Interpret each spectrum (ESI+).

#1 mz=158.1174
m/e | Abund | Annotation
125.0024 | 999 | 
95.0854 | 794 | C7H11+ loss of CH5NO2
140.1068 | 689 | C8H14NO+ loss of H2O
97.1011 | 338 | C7H13+ loss of CH3NO2
158.1172 | 328 | C8H16NO2+ (precursor)
97.0647 | 283 | C6H9O+ loss of C2H7NO
106.9918 | 264 | 
97.0075 | 237 | 
123.0802 | 166 | C8H11O+ loss of H2O + NH3
141.0909 | 159 | C8H13O2+ loss of NH3
56.0497 | 145 | C3H6N+
113.0596 | 145 | C6H9O2+ loss of C2H7N
81.0698 | 112 | C6H9+ loss of C2H7NO2
55.0545 | 110 | C4H7+
69.0699 | 94 | C5H9+ loss of C3H7NO2
112.1118 | 80 | C7H14N+ loss of CH2O2
122.0963 | 78 | C8H12N+ loss of 2 H2O
128.9506 | 77 | 
111.0804 | 76 | C7H11O+ loss of CH5NO
117.9593 | 73 | 
71.0492 | 73 | C4H7O+ loss of C4H9NO
55.9346 | 69 | 
146.9611 | 65 | 
95.0491 | 61 | C6H7O+ loss of C2H9NO
112.0755 | 53 | C6H10NO+ loss of C2H6O
99.0439 | 53 | C5H7O2+ loss of C3H9N
93.0698 | 52 | C7H9+ loss of CH7NO2
139.0752 | 52 | 
79.0178 | 52 | C5H3O+ loss of C3H13NO
148.0181 | 50 | 
90.9764 | 50 | 
153.9557 | 49 | 
67.0543 | 48 | C5H7+ loss of C3H9NO2
135.9698 | 46 | 
135.9452 | 44 | 
113.0960 | 43 | C7H13O+ loss of CH3NO
Call: Ion formula C8H16NO2+; adduct and structure open. Confidence 0.99. Retention time: 1.7 min.

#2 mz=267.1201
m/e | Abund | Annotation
267.1205 | 999 | C12H20NaO5+ (precursor)
244.8853 | 221 | 
89.0595 | 146 | C4H9O2+
209.1166 | 123 | C12H17O3+ loss of H3NaO2
249.1477 | 117 | 
99.0439 | 114 | C5H7O2+
73.0284 | 106 | C3H5O2+
216.8906 | 90 | 
95.0855 | 78 | C7H11+
249.1114 | 71 | 
234.9007 | 70 | 
207.1003 | 66 | 
231.1373 | 63 | 
149.0960 | 62 | C10H13O+
133.0857 | 61 | C6H13O3+
81.0699 | 60 | C6H9+
239.0202 | 58 | 
109.0649 | 56 | C7H9O+
125.0595 | 55 | C7H9O2+
191.1064 | 55 | C12H15O2+ loss of H5NaO3
95.0492 | 46 | C6H7O+
123.0802 | 44 | C8H11O+
167.1063 | 42 | C10H15O2+
243.8893 | 41 | 
209.0780 | 40 | C9H14NaO4+ loss of C3H6O
249.1853 | 27 | 
189.1279 | 26 | 
145.1007 | 26 | C11H13+
71.0492 | 25 | C4H7O+
97.0645 | 24 | C6H9O+
125.0964 | 24 | C8H13O+
119.0852 | 24 | C9H11+
107.0856 | 24 | C8H11+
109.1015 | 24 | C8H13+
207.1384 | 24 | 
55.0546 | 24 | C4H7+
Call: C12H20NaO5+; most likely C12H20O5 as [M+Na]+. No structure assigned. This scan alone may not settle the call. Confidence 0.81. Retention time: 1.8 min.

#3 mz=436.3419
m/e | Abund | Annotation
149.0230 | 999 | C8H5O3+
57.0701 | 107 | C4H9+
167.0337 | 105 | C8H7O4+
71.0856 | 105 | C5H11+
160.1597 | 46 | 
50.9398 | 44 | 
101.9132 | 44 | 
Call: C26H46NO4+; most likely C26H42O4 as [M+NH4]+. No structure assigned. Confidence 0.92. Retention time: 1.8 min.
Possible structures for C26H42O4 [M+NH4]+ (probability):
Dinonyl phthalate, CCCCCCCCCOC(=O)c1ccccc1C(=O)OCCCCCCCCC 0.11
Octyl decyl phthalate, CCCCCCCCCCOC(=O)c1ccccc1C(=O)OCCCCCCCC 0.05
1-O-heptyl 2-O-undecyl benzene-1,2-dicarboxylate, CCCCCCCCCCCOC(=O)c1ccccc1C(=O)OCCCCCCC 0.04
bis(2-ethylheptyl) benzene-1,2-dicarboxylate, CCCCCC(CC)COC(=O)c1ccccc1C(=O)OCC(CC)CCCCC 0.03
other 0.77

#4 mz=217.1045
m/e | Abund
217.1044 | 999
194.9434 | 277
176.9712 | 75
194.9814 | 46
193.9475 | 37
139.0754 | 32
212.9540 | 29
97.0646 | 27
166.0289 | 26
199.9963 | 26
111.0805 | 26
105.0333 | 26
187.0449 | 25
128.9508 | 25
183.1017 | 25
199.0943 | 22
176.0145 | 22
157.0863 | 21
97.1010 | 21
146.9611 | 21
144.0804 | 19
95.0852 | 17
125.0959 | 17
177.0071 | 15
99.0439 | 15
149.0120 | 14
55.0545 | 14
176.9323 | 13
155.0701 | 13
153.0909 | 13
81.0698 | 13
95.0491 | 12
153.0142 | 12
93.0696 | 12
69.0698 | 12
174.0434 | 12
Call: Ion formula probably C8H18NaO5+. The call may need more than this one scan. Retention time: 1.8 min.

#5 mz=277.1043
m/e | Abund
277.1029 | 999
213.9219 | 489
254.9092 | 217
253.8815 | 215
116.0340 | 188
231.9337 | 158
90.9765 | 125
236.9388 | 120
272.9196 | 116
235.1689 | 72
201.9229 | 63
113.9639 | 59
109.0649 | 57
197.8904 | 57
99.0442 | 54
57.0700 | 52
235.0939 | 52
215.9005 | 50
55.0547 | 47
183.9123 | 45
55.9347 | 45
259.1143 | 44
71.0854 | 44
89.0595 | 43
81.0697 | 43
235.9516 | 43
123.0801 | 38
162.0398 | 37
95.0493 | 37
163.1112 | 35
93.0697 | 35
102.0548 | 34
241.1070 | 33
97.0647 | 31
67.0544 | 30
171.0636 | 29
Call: Ion formula probably C13H18NaO5+. This scan alone may not settle the call. Much of the strong signal is not assigned to this ion. Retention time: 1.8 min.

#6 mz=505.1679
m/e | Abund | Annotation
203.0524 | 999 | C6H12NaO6+
505.1664 | 519 | C23H30NaO11+ (precursor)
325.1037 | 144 | C17H18NaO5+
137.0595 | 127 | C8H9O2+
57.0695 | 31 | 
477.0042 | 30 | 
Call: Tentatively Hovetrichoside A, COc1cc(C(CO)C(OC2OC(CO)C(O)C(O)C2O)c2ccc(O)c(OC)c2)ccc1O or a related isomer (C23H30O11, [M+Na]+). Likely class: Stilbenes. Confidence 0.60. Retention time: 1.8 min.
Possible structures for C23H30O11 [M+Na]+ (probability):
Hovetrichoside A, COc1cc(C(CO)C(OC2OC(CO)C(O)C(O)C2O)c2ccc(O)c(OC)c2)ccc1O 0.60
other 0.40

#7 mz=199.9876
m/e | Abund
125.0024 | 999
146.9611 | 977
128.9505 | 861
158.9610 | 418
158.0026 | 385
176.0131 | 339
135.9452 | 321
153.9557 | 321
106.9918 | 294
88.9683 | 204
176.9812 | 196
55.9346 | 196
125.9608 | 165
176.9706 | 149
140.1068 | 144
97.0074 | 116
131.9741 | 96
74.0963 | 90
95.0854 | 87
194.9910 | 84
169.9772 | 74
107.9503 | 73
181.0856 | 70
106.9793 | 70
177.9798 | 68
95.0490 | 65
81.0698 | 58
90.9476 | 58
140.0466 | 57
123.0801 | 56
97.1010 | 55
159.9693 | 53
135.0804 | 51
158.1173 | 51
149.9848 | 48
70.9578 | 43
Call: Probably not a sample metabolite as such: iron adduct ion, FeC5H8N2O3+. Confidence 0.95. Retention time: 1.9 min.

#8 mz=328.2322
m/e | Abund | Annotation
89.0596 | 999 | C4H9O2+
283.1747 | 738 | C12H27O7+ loss of C2H7N
133.0858 | 659 | C6H13O3+
103.0389 | 292 | C4H7O3+
177.1120 | 222 | C8H17O4+
264.8723 | 217 | 
282.8830 | 146 | 
226.8936 | 140 | 
304.8998 | 124 | 
328.2304 | 100 | C14H34NO7+ (precursor)
87.0440 | 79 | C4H7O2+
254.8885 | 77 | 
99.0440 | 37 | 
236.8771 | 35 | 
265.1276 | 32 | 
103.0751 | 31 | 
208.8834 | 30 | 
Call: Tentatively CCOCCOCCOCCOCCOCCOCCO (C14H30O7, [M+NH4]+). Confidence 0.59. Retention time: 1.9 min.
Possible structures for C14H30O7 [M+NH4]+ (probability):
CCOCCOCCOCCOCCOCCOCCO 0.59
other 0.41

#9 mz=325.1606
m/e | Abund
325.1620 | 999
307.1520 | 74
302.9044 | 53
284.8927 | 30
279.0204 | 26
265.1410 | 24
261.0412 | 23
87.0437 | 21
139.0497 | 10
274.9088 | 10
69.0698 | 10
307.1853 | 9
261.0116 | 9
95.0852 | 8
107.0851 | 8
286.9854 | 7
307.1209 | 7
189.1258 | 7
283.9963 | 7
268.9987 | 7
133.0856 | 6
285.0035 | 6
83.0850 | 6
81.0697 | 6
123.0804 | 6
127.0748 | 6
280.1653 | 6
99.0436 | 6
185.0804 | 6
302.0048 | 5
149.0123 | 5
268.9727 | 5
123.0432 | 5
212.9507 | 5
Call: Ion formula probably C15H26NaO6+. This scan alone may not settle the call. Retention time: 1.9 min.

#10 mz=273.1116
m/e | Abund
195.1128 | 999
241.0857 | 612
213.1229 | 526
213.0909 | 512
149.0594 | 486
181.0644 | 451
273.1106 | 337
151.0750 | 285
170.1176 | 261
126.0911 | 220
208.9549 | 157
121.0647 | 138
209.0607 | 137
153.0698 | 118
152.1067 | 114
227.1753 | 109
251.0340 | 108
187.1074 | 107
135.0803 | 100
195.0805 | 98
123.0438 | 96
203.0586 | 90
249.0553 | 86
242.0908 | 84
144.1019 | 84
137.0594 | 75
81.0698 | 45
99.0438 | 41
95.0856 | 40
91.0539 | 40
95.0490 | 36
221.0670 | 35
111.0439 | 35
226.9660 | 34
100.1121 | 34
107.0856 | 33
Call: C16H17O4+; most likely C16H16O4 as [M+H]+. No structure assigned. Retention time: 1.9 min.

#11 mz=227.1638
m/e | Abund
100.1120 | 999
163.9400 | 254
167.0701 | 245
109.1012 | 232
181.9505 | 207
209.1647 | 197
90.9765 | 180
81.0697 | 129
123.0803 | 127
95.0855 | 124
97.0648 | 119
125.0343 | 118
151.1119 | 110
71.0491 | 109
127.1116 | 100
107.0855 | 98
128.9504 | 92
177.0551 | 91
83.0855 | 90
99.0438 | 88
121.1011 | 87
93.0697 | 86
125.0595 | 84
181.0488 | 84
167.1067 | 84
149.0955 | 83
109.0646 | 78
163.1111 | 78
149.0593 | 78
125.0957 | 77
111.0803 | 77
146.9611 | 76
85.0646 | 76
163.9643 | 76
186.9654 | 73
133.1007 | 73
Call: C13H23O3+; most likely C13H22O3 as [M+H]+. No structure assigned. Much of the strong signal is not assigned to this ion. Retention time: 1.9 min.

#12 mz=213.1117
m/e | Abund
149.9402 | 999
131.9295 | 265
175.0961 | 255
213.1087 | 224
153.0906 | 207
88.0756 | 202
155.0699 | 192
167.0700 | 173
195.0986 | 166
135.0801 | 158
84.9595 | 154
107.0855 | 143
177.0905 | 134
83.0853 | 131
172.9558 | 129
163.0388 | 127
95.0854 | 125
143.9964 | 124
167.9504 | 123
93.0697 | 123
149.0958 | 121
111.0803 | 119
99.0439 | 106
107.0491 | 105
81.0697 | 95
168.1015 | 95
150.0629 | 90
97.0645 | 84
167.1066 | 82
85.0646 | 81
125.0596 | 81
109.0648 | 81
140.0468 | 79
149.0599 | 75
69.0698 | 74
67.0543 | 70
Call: C11H17O4+; most likely C11H16O4 as [M+H]+. No structure assigned. Retention time: 1.9 min.

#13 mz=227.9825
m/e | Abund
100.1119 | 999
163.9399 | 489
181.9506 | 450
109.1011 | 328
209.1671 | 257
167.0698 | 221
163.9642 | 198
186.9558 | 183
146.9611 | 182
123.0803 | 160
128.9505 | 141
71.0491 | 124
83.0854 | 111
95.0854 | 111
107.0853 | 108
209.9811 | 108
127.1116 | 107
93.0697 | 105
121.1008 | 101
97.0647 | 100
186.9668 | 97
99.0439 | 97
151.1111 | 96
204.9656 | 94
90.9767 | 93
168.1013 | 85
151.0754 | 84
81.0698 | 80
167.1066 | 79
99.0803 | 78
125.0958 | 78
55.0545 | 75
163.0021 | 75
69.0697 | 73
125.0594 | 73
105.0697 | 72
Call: Probably not a sample metabolite as such: iron adduct ion, FeC6H8N2O4+. This scan alone may not settle the call. Confidence 0.80. Retention time: 1.9 min.

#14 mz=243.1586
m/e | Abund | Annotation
95.0854 | 999 | C7H11+
178.9749 | 975 | 
109.0648 | 974 | C7H9O+
123.0802 | 935 | C8H11O+
207.1373 | 869 | C13H19O2+ loss of 2 H2O
225.9957 | 782 | 
99.0439 | 764 | C5H7O2+
81.0699 | 755 | C6H9+
207.1011 | 702 | 
95.0490 | 649 | C6H7O+
107.0854 | 592 | C8H11+
149.0963 | 586 | C10H13O+ loss of C3H10O3
109.1011 | 578 | C8H13+
151.0751 | 573 | 
113.0596 | 540 | C6H9O2+
119.0854 | 504 | C9H11+
161.0957 | 462 | C11H13O+ loss of C2H10O3
202.9320 | 449 | 
189.0918 | 438 | 
225.1491 | 432 | C13H21O3+ loss of H2O
99.0806 | 431 | C6H11O+
132.9691 | 429 | 
137.0957 | 425 | C9H13O+
69.0700 | 425 | C5H9+
143.1068 | 416 | C8H15O2+
123.1166 | 412 | C9H15+
197.0804 | 407 | 
153.0905 | 394 | C9H13O2+ loss of C4H10O2
111.0808 | 393 | C7H11O+
97.0642 | 350 | C6H9O+
93.0695 | 349 | C7H9+
127.0746 | 320 | C7H11O2+
105.0700 | 260 | C8H9+
165.0910 | 259 | C10H13O2+ loss of C3H10O2
55.0544 | 247 | C4H7+
121.1012 | 247 | C9H13+
Call: C13H23O4+; most likely C13H22O4 as [M+H]+. No structure assigned. Confidence 0.76. Retention time: 1.9 min.

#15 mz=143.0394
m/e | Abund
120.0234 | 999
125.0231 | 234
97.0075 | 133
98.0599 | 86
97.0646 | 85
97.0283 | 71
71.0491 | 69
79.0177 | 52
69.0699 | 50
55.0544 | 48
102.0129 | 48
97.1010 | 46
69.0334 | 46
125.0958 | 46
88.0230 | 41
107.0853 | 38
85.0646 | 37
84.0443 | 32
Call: By mass alone: 98.0599 C5H8NO+, 97.0646 C6H9O+, 71.0491 C4H7O+. Retention time: 1.9 min.

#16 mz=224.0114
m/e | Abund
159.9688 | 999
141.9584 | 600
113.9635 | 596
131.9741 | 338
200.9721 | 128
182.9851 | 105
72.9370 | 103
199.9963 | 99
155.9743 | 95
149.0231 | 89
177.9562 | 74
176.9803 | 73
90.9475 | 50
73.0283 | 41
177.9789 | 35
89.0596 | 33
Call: Reads as inorganic or metal-containing ion. Confidence 0.80. Retention time: 1.9 min.

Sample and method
Mass spectrometer: Q Exactive
Run type: pooled QC
Method: C18 positive ESI Q Exactive Plus
Data set: Environmental metabolome of science and office buildings
Accession: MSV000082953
